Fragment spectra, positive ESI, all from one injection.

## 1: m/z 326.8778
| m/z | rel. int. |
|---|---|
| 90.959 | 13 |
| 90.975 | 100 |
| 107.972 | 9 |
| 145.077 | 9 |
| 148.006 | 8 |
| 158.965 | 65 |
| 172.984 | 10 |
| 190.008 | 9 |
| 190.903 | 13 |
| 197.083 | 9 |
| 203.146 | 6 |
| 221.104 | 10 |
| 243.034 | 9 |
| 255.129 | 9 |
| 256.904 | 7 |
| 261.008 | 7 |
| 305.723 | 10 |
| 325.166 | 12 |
Probably not a sample metabolite as such: salt cluster ion, C2H4O4Cl2F3Na3K+. A better scan would help confirm this. Estimated probability 0.93. RT 9.3 min.

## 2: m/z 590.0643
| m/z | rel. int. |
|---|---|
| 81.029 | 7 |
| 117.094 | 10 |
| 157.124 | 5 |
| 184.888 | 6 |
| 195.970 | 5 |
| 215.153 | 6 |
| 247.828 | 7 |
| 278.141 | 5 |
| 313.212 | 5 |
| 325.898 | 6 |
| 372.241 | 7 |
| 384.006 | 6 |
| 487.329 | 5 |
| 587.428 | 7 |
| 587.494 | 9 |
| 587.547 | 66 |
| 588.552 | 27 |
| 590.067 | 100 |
Likely inorganic or metal-containing ion. A better scan would help confirm this. Estimated probability 0.78. RT 8.8 min.

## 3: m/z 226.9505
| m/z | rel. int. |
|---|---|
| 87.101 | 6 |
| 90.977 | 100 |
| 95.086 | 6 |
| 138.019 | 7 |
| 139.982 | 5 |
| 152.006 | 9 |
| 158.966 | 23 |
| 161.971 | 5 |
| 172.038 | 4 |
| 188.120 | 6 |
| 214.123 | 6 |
Probably not a sample metabolite as such: salt cluster ion, C3HO4F3Na3+. A better scan would help confirm this. Estimated probability 0.95. RT 8.8 min.

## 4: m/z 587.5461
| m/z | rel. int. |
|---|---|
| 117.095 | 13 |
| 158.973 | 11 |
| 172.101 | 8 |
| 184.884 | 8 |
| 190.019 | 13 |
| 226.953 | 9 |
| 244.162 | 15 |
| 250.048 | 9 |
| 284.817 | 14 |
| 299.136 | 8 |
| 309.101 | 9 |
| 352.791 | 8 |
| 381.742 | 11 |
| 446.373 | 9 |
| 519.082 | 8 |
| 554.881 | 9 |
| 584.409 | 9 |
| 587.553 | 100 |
Best ion formula, uncertain: C36H72N2NaO2+. This ion alone may not settle the call. RT 8.7 min.

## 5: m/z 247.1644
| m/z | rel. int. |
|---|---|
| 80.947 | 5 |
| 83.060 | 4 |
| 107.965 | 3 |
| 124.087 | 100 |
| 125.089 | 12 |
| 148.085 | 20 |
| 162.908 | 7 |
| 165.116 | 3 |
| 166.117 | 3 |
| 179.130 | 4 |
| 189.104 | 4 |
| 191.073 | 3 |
The ion at 124.087 would be the monomer if this is a proton-bound dimer. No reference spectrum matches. Tentative formulas, best first: C11H23N2O4+ (score 0.28, explains 57%). RT 8.9 min.

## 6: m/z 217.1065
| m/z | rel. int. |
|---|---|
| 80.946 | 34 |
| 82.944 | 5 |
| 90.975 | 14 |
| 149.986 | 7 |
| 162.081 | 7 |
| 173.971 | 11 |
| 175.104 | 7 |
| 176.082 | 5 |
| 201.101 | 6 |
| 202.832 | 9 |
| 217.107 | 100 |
Likely inorganic or metal-containing ion. A better scan would help confirm this. Estimated probability 0.63. RT 9.1 min.

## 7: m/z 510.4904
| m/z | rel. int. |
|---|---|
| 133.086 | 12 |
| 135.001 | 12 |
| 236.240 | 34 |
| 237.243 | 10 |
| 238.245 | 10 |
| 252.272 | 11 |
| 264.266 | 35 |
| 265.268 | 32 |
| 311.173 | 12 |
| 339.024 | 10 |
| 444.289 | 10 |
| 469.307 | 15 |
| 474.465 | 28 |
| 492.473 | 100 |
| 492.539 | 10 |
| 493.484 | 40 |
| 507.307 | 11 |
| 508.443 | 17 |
Best ion formula, uncertain: C32H64NO3+. A better scan would help confirm this. RT 9.2 min.

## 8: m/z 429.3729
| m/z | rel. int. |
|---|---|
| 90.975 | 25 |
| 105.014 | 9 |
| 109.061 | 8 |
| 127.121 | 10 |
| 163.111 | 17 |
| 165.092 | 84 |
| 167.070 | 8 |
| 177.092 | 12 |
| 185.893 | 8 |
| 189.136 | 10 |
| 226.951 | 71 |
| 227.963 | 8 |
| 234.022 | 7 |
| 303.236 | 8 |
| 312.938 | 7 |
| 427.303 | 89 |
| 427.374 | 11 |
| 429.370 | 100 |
Best ion formula, uncertain: C29H49O2+. RT 9.1 min.

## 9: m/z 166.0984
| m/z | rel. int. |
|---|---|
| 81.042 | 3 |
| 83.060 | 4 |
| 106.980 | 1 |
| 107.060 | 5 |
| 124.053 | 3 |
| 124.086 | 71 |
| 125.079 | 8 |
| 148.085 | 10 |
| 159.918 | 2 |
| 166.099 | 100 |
Ion C8H12N3O+, likely [M+H]+ of C8H11N3O; structure open. A better scan would help confirm this. Estimated probability 0.89. RT 9.3 min.
Assigned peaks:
  83.060: C4H7N2+ (loss of C4H5NO)
  107.060: C6H7N2+ (loss of C2H5NO)
  124.086: C6H10N3+ (loss of C2H2O)
  166.099: C8H12N3O+ precursor

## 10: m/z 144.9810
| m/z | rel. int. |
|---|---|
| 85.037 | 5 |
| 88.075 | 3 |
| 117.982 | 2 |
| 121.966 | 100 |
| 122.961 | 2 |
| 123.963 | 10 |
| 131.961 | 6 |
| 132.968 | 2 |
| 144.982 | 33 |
Likely inorganic or metal-containing ion. Estimated probability 0.80. RT 9.0 min.

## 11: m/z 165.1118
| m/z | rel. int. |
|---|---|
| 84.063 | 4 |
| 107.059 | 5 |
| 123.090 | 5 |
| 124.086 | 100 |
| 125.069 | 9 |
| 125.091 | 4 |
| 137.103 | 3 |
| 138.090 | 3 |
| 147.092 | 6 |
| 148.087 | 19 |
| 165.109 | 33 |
Best ion formula, uncertain: C8H13N4+. Estimated probability 0.89. RT 9.4 min.
Assigned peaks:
  107.059: C6H7N2+ (loss of C2H6N2)
  124.086: C6H10N3+ (loss of C2H3N)
  148.087: C8H10N3+ (loss of NH3)

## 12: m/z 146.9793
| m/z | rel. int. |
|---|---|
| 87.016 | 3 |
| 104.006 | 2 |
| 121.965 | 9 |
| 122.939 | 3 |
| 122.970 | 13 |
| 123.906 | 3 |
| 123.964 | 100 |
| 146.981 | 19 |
Likely inorganic or metal-containing ion. Estimated probability 0.80. RT 9.4 min.

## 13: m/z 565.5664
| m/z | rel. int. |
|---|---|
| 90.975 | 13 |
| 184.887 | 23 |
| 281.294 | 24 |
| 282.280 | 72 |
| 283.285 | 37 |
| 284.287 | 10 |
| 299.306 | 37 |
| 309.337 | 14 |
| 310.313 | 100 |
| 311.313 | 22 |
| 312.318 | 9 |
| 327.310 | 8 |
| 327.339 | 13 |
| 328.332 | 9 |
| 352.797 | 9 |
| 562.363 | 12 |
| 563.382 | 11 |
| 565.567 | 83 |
Best ion formula, uncertain: C36H73N2O2+. Estimated probability 0.58. RT 8.8 min.
Structure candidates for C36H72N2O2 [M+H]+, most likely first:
  N-[2-(hexadecanoylamino)ethyl]octadecanamide, CCCCCCCCCCCCCCCCCC(=O)NCCNC(=O)CCCCCCCCCCCCCCC 0.39
  N-[4-(hexadecanoylamino)butyl]hexadecanamide, CCCCCCCCCCCCCCCC(=O)NCCCCNC(=O)CCCCCCCCCCCCCCC 0.04
  not listed 0.57
Assigned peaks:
  281.294: C18H37N2+
  282.280: C18H36NO+
  299.306: C18H39N2O+
  310.313: C20H40NO+
  327.339: C20H43N2O+
  565.567: C36H73N2O2+ precursor

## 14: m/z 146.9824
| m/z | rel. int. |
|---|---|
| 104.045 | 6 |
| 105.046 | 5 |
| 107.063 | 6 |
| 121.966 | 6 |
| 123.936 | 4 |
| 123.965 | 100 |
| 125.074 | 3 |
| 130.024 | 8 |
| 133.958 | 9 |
Likely inorganic or metal-containing ion. Estimated probability 0.80. RT 8.7 min.

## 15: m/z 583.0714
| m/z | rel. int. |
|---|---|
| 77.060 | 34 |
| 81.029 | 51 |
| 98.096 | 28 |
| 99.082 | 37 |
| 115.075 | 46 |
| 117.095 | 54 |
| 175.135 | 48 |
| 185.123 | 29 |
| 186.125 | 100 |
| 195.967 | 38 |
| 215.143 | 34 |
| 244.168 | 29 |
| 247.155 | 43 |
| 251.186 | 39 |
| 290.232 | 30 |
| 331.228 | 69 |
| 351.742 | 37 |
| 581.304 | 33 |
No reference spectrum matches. No formula scored well. Fragments with one fitting formula: 98.096 C6H12N+, 77.060 C3H9O2+. RT 8.8 min.

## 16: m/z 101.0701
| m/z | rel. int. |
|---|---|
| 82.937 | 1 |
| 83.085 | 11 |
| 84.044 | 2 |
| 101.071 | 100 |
Ion formula C4H9N2O+; adduct and structure open. A better scan would help confirm this. RT 9.4 min.

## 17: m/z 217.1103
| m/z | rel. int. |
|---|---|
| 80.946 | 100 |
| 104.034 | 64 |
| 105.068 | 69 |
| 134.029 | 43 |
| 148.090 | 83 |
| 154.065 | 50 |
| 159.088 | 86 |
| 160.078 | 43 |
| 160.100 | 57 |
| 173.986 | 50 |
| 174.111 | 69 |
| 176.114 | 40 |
Likely inorganic or metal-containing ion. A better scan would help confirm this. Estimated probability 0.67. RT 8.9 min.

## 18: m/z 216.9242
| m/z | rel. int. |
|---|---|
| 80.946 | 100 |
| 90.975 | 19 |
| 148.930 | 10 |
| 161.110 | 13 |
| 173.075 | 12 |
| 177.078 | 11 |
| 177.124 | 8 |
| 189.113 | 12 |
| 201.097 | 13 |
Probably not a sample metabolite as such: salt cluster ion, C2O2ClF3Na3+. A better scan would help confirm this. Estimated probability 0.95. RT 9.3 min.

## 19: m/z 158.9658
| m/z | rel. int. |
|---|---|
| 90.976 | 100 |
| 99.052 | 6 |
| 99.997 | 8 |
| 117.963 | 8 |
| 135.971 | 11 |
Likely inorganic or metal-containing ion. Estimated probability 0.80. RT 9.1 min.

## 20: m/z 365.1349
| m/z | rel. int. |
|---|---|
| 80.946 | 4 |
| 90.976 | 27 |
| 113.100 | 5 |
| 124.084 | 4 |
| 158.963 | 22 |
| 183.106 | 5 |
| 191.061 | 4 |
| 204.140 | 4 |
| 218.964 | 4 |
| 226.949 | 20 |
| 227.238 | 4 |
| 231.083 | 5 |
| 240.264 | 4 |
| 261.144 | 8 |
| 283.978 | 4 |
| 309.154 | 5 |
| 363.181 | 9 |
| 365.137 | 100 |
Best ion formula, uncertain: C20H22NaO5+. A better scan would help confirm this. RT 9.5 min.

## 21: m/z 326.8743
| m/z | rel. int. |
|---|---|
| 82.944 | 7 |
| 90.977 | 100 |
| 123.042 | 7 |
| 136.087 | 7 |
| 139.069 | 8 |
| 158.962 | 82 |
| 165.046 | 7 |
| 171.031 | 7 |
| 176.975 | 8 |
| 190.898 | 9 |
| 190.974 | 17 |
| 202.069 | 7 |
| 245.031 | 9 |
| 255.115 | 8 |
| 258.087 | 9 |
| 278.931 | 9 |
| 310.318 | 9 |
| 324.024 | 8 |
Probably not a sample metabolite as such: salt cluster ion, C2H6O6Cl2Na4K+. A better scan would help confirm this. Estimated probability 0.93. RT 9.2 min.

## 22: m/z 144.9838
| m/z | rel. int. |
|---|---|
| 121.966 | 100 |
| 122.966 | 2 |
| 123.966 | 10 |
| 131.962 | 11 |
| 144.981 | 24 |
Best ion formula, uncertain: C5H2N2NaS+. A better scan would help confirm this. Some main peaks are unassigned, so the spectrum may be mixed. RT 9.1 min.

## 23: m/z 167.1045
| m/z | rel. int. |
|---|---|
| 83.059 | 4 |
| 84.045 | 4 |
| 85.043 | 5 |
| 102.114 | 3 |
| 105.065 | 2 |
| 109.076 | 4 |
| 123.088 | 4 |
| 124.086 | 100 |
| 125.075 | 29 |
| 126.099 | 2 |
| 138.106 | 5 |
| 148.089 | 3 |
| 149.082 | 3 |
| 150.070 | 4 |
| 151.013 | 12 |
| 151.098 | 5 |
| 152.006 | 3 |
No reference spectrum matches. No formula scored well. RT 8.7 min.

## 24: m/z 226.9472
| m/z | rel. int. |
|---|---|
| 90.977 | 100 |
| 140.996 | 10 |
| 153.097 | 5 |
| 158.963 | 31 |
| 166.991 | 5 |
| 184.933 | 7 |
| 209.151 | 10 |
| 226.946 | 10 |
Likely inorganic or metal-containing ion. Estimated probability 0.80. RT 8.8 min.

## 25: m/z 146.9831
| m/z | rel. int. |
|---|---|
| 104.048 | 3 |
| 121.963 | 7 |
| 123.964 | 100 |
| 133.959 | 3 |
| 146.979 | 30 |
Likely inorganic or metal-containing ion. Estimated probability 0.80. RT 9.3 min.

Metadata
Species: Homo sapiens
Mass spectrometer: impact
Study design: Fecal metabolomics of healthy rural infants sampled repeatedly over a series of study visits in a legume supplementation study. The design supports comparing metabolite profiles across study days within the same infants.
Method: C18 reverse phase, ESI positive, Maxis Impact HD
Time: day 2
Clinical group: healthy
Material: feces
Extract: ethanol-water (9:1)
Project: Malawi Legume Study
